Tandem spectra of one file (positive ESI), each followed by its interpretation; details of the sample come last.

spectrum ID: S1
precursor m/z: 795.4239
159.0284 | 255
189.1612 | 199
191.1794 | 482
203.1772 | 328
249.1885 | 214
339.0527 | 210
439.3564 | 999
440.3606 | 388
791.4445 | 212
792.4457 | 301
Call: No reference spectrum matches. Formula: undetermined. It comes off at 5.4 min.

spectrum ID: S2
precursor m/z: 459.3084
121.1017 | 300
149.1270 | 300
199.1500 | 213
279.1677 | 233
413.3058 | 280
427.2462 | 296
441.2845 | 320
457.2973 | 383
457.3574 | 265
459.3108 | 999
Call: Best ion formula, uncertain: C28H43O5+. The call may need more than this one scan. It comes off at 5.4 min.

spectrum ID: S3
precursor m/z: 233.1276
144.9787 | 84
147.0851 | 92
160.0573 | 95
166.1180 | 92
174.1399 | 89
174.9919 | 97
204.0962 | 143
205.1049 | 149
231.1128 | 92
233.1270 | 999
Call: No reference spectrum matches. Formula: undetermined. It comes off at 5.5 min.

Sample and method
Source: Mus musculus
Instrument: maXis
Time: 6 months
Method: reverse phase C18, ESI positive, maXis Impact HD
Genotype: wild type
Strain: C57Bl/6
Extract: ethanol-water (9:1)
Material: feces
Treatment: normal chow diet
Antibiotics: none
Title: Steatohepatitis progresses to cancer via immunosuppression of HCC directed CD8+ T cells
